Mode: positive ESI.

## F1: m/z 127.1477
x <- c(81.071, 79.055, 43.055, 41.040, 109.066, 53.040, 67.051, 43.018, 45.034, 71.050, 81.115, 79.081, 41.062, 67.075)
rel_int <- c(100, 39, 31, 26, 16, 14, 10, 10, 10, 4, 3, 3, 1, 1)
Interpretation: Tentative composition C9H19+. The call may need more than this one scan. Much of the strong signal is not assigned to this ion. It comes off at 9.9 min.

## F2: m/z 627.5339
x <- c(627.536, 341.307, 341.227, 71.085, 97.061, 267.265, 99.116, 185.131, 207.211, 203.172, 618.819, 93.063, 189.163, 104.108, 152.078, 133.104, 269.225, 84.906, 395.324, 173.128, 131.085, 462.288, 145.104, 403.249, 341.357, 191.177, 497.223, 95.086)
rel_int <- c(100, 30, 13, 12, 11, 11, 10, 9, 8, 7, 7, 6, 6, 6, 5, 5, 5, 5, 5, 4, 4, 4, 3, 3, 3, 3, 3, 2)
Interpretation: Tentative composition C41H71O4+. It comes off at 10.0 min.

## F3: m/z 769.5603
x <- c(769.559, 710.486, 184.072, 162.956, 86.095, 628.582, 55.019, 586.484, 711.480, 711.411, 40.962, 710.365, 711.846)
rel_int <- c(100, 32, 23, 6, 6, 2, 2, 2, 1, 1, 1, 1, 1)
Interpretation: Neutral losses: C3H9N to 710.486. Low-mass fragments fit 86.095 C5H12N+. Formula: undetermined. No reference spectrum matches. It comes off at 10.1 min.

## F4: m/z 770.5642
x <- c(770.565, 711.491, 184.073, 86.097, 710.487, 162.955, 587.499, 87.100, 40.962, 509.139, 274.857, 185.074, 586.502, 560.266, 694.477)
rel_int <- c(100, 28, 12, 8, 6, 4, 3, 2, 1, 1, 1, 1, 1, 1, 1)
label <- c("C41H82NNaO8P+ precursor", "C38H73NaO8P+ (loss of C3H9N)", NA, "C5H12N+", NA, NA, NA, NA, NA, NA, NA, NA, NA, NA, NA)
Interpretation: Tentatively the lipid PC 33:0 (C41H82NO8P, [M+Na]+). (p = 0.63). It comes off at 10.2 min.

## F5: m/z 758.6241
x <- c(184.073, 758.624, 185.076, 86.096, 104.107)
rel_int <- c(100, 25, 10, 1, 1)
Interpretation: Probably SM 38:2;O2, C43H85N2O6P, as [M+H]+. What was isolated is the M+1 isotope of that ion. (p = 0.84). It comes off at 10.4 min.

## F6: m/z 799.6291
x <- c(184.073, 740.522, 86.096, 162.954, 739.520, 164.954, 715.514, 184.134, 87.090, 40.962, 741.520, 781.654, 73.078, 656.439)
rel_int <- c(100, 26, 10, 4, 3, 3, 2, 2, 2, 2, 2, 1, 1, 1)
label <- c("C5H15NO4P+", NA, "C5H12N+", "C2N2O5P+", NA, NA, NA, NA, NA, NA, NA, NA, NA, NA)
Interpretation: Tentative composition C45H88N2O7P+. (p = 0.85). It comes off at 10.4 min.

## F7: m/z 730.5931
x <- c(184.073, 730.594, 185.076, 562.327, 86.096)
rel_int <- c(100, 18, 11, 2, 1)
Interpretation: Probably SM 36:2;O2, C41H81N2O6P, as [M+H]+. What was isolated is the M+1 isotope of that ion. (p = 0.86). It comes off at 10.8 min.

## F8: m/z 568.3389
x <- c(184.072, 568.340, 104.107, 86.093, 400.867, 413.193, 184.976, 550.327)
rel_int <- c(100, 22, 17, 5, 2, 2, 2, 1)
label <- c(NA, "C28H52NNaO7P+ precursor", "C5H14NO+", NA, NA, NA, NA, NA)
Interpretation: Tentative composition C28H52NNaO7P+. Another ion of the same compound would help confirm this. (p = 0.83). It comes off at 11.0 min.

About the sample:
Sample origin: Homo sapiens
Instrument: 6545 Q-TOF LC/MS
Gradient duration: 120 min
Dose: 10 uL injection
Title: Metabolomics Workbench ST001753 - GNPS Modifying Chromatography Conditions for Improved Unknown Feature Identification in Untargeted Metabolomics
